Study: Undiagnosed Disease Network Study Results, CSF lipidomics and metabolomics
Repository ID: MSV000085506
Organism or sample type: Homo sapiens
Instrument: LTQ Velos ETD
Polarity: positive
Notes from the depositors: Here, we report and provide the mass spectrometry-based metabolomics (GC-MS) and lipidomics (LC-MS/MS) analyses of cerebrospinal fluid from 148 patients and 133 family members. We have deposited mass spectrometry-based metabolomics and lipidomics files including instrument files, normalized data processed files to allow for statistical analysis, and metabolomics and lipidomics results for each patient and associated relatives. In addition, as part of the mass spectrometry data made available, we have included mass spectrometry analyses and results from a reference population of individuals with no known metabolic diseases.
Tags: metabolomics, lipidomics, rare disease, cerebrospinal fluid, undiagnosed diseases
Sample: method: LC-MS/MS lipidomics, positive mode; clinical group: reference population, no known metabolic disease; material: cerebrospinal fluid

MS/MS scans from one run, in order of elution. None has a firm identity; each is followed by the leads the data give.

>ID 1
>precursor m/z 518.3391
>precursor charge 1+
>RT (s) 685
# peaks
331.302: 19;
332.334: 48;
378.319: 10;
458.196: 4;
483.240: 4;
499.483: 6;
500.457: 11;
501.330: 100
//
Ion formula probably C30H49NO4P+. This ion alone may not settle the call. Much of the strong signal is not assigned to this ion.

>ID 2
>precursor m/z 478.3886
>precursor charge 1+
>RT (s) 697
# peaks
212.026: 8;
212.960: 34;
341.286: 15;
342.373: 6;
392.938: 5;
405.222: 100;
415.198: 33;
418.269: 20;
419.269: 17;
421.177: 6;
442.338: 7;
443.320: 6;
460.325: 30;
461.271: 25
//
Ion formula probably C29H52NO4+. Much of the strong signal is not assigned to this ion.

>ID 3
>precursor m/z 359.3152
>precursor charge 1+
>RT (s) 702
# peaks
95.085: 96 [C7H11+];
97.100: 60 [C7H13+];
105.916: 39;
197.097: 45;
332.670: 46;
341.304: 100 [C21H41O3+ loss of H2O]
//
Tentatively the lipid MG 18:0 (C21H42O4, [M+H]+). Confidence 0.63.

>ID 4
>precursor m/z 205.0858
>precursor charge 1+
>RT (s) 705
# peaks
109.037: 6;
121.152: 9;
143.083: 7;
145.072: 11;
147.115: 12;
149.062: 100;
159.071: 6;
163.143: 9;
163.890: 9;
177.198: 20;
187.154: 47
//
Ion formula probably C12H13O3+. This scan alone may not settle the call. Much of the strong signal is not assigned to this ion.

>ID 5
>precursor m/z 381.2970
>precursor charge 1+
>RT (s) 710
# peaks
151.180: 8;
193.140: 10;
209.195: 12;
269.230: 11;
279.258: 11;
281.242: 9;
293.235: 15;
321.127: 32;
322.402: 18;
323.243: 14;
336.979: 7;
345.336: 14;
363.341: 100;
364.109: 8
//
Ion formula probably C21H42NaO4+. This ion alone may not settle the call.

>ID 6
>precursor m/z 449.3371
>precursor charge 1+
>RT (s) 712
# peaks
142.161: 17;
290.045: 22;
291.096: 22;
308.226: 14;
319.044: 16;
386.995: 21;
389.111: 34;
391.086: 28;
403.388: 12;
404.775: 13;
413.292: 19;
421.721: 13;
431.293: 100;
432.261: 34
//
Ion formula probably C26H45N2O4+. This scan alone may not settle the call. Much of the strong signal is not assigned to this ion.

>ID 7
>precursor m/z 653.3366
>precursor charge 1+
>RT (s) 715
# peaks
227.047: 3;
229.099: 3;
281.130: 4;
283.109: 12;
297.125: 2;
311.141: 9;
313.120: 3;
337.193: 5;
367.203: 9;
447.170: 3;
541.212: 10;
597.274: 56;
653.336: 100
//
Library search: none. Ranked ion formulas (unconfirmed): C34H55O8P2+ (100% of fragment height). The first would be C34H54O8P2 as [M+H]+. Under C34H55O8P2+: fragment formulas: 597.274 C30H47O8P2+, 541.212 C26H39O8P2+, 447.170 C20H33O7P2+, 367.203 C20H32O4P+, 337.193 C19H30O3P+, 313.120 C15H22O5P+, 311.141 C16H24O4P+, 297.125 C15H22O4P+, 283.109 C14H20O4P+, 281.130 C15H22O3P+, 229.099 C11H18O3P+, 227.047 C10H12O4P+. Neutral losses: C4H8 to 597.274.

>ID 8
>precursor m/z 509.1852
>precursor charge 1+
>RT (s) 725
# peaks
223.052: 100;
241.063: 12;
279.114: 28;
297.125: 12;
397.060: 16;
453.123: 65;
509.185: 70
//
Likely metal adduct ion. Confidence 0.66.

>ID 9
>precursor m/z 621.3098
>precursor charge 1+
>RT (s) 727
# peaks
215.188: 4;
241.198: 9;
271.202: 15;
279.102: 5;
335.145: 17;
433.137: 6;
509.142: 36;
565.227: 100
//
Ion formula C33H51O7P2+; adduct and structure open. This scan alone may not settle the call. Much of the strong signal is not assigned to this ion.

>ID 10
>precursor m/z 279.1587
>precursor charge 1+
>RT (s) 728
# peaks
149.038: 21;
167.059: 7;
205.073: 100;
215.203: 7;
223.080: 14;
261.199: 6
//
Ion formula C16H23O4+; adduct and structure open. This scan alone may not settle the call. Much of the strong signal is not assigned to this ion.

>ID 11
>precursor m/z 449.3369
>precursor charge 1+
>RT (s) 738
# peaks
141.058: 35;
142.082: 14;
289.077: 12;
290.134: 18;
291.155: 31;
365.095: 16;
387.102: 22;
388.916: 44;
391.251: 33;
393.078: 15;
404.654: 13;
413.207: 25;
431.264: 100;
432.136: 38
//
Ion formula probably C26H45N2O4+. This scan alone may not settle the call. Much of the strong signal is not assigned to this ion.

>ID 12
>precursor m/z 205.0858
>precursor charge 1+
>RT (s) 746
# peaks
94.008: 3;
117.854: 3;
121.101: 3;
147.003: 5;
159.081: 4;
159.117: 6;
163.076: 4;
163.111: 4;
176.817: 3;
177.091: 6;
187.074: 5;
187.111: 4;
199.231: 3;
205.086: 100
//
Ion formula C12H13O3+; adduct and structure open.

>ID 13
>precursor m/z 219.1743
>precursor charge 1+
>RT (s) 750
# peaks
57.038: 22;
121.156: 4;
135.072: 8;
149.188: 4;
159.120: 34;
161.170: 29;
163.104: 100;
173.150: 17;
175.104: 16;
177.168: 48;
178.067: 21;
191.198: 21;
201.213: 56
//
Ion formula probably C15H23O+. This scan alone may not settle the call. Much of the strong signal is not assigned to this ion.

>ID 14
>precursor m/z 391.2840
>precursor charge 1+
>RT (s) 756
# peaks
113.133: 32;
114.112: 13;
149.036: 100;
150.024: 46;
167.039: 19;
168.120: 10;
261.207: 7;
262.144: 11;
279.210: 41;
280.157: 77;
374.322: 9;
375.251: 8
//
Ion C24H39O4+, likely [M+H]+ of C24H38O4; structure open. Much of the strong signal is not assigned to this ion.

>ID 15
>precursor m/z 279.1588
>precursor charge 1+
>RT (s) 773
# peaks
149.023: 100 [C8H5O3+ loss of C8H18O];
279.157: 5 [precursor]
//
Ion C16H23O4+, likely [M+H]+ of C16H22O4; structure open. Likely class: Benzene and substituted derivatives. Confidence 0.84.
Structure candidates for C16H22O4 [M+H]+, most likely first: Dibutyl phthalate, CCCCOC(=O)c1ccccc1C(=O)OCCCC: 34%; Diisobutyl phthalate, CC(C)COC(=O)c1ccccc1C(=O)OCC(C)C: 5%; Octyl hydrogen phthalate, CCCCCCCCOC(=O)c1ccccc1C(=O)O: 5%; something else: 56%

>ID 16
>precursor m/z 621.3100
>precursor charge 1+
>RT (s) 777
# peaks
117.010: 15;
147.117: 2 [C11H15+];
307.109: 2 [C16H20O4P+];
321.029: 4 [C11H15O7P2+];
363.172: 5 [C20H28O4P+];
377.091: 13 [C15H23O7P2+];
433.153: 2 [C19H31O7P2+ loss of C14H20];
453.122: 3 [C21H27O7P2+ loss of C12H24];
479.175: 4 [C24H33O6P2+ loss of C9H18O];
509.185: 12 [C25H35O7P2+ loss of C8H16];
535.237: 7 [C28H41O6P2+ loss of C5H10O];
565.247: 14 [C29H43O7P2+ loss of C4H8];
591.299: 3 [C32H49O6P2+ loss of CH2O];
621.310: 100 [precursor]
//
Ion C33H51O7P2+, likely [M+H]+ of C33H50O7P2; structure open. This scan alone may not settle the call. Confidence 0.71.
Structure candidates for C33H50O7P2 [M+H]+, most likely first: CC(C)(C)c1ccc(OP2OCC3(CO2)COP(=O)(Oc2ccc(C(C)(C)C)cc2C(C)(C)C)OC3)c(C(C)(C)C)c1: 26%; CC(C)(C)c1ccc(OP2(=O)OCC3(CO2)COP(=O)(c2ccc(C(C)(C)C)cc2C(C)(C)C)OC3)c(C(C)(C)C)c1 (in silico): 3%; something else: 71%

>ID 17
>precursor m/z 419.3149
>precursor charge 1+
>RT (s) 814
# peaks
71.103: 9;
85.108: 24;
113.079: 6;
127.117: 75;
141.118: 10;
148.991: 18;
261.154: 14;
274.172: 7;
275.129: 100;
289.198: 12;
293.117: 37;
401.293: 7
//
Ion formula probably C26H43O4+. This scan alone may not settle the call. Much of the strong signal is not assigned to this ion.

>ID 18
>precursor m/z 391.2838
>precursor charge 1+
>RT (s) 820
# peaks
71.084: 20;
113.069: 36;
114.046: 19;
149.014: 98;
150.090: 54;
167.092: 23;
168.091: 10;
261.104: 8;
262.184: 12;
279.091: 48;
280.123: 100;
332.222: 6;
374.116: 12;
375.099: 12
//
Ion formula probably C24H39O4+. This scan alone may not settle the call. Much of the strong signal is not assigned to this ion.

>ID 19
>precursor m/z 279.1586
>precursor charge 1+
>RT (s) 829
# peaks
149.023: 100 [C8H5O3+ loss of C8H18O]
//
Tentatively Dibutyl phthalate, CCCCOC(=O)c1ccccc1C(=O)OCCCC or a related isomer (C16H22O4, [M+H]+). Likely class: Benzene and substituted derivatives. Confidence 0.52.
Structure candidates for C16H22O4 [M+H]+, most likely first: Dibutyl phthalate, CCCCOC(=O)c1ccccc1C(=O)OCCCC: 52%; Diisobutyl phthalate, CC(C)COC(=O)c1ccccc1C(=O)OCC(C)C: 7%; MEHP, CCCCC(CC)COC(=O)c1ccccc1C(=O)O: 5%; something else: 36%

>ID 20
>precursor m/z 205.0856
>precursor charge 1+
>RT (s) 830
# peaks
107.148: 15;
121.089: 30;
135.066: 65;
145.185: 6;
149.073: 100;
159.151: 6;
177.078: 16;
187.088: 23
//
Ion formula C12H13O3+; adduct and structure open. This scan alone may not settle the call. Much of the strong signal is not assigned to this ion.

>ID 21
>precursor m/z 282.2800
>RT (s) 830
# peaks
95.085: 3 [C7H11+ loss of C11H25NO];
97.101: 5 [C7H13+ loss of C11H23NO];
111.117: 4 [C8H15+ loss of C10H21NO];
114.091: 5 [C6H12NO+ loss of C12H24];
121.101: 3 [C9H13+ loss of C9H23NO];
128.107: 5 [C7H14NO+ loss of C11H22];
135.117: 5 [C10H15+ loss of C8H21NO];
142.123: 3 [C8H16NO+ loss of C10H20];
149.132: 5 [C11H17+ loss of C7H19NO];
156.138: 3 [C9H18NO+ loss of C9H18];
163.148: 3;
247.242: 20 [C18H31+ loss of H2O + NH3];
265.253: 21 [C18H33O+ loss of NH3];
282.279: 100 [precursor]
//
Ion C18H36NO+, likely [M+H]+ of C18H35NO; structure open. This scan alone may not settle the call. Confidence 0.79.

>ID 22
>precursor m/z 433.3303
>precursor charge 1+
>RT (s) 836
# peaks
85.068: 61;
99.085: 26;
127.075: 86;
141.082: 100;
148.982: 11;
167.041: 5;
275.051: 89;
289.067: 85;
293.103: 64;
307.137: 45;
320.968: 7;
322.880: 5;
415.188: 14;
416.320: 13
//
Ion formula probably C27H45O4+. Much of the strong signal is not assigned to this ion.

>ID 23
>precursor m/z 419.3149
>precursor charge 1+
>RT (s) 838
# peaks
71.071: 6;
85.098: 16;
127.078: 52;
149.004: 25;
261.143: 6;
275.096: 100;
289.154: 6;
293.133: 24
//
Ion formula probably C26H43O4+. This scan alone may not settle the call. Much of the strong signal is not assigned to this ion.

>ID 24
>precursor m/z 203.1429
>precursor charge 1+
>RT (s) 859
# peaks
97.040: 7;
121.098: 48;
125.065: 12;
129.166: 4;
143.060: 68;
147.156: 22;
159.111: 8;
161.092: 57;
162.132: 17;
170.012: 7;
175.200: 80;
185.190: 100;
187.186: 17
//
Ion formula probably C14H19O+. This scan alone may not settle the call. Much of the strong signal is not assigned to this ion.

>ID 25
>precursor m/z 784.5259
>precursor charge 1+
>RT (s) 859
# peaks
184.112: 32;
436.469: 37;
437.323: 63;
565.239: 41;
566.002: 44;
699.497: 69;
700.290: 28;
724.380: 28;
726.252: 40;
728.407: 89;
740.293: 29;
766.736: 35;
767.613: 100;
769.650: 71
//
Ion formula probably C48H70N3O6+. This ion alone may not settle the call. Much of the strong signal is not assigned to this ion.

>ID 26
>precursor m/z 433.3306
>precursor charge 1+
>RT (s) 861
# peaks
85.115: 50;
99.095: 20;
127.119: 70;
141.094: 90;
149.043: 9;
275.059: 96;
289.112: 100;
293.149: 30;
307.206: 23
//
Ion formula probably C27H45O4+. This scan alone may not settle the call. Much of the strong signal is not assigned to this ion.

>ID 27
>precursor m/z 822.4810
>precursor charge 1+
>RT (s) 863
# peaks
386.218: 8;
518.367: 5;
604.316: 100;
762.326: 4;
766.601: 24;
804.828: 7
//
Ion formula probably C48H69KN3O6+. This ion alone may not settle the call. Confidence 0.50.

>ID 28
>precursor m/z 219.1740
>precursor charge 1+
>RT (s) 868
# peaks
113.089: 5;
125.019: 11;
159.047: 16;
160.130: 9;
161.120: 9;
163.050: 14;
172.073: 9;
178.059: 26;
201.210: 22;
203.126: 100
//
Ion formula probably C15H23O+. This scan alone may not settle the call. Much of the strong signal is not assigned to this ion.

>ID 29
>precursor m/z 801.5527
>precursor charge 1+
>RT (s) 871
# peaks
203.207: 5;
219.161: 100 [C12H19N4+];
728.356: 10;
783.129: 5;
784.462: 48
//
[M+NH4]+ of C48H69N3O6; best candidate, uncertain: Irganox 3114, CC(C)(C)c1cc(Cn2c(=O)n(Cc3cc(C(C)(C)C)c(O)c(C(C)(C)C)c3)c(=O)n(Cc3cc(C(C)(C)C)c(O)c(C(C)(C)C)c3)c2=O)cc(C(C)(C)C)c1O. This scan alone may not settle the call. Confidence 0.54.
Structure candidates for C48H69N3O6 [M+NH4]+, most likely first: Irganox 3114, CC(C)(C)c1cc(Cn2c(=O)n(Cc3cc(C(C)(C)C)c(O)c(C(C)(C)C)c3)c(=O)n(Cc3cc(C(C)(C)C)c(O)c(C(C)(C)C)c3)c2=O)cc(C(C)(C)C)c1O: 54%; something else: 46%
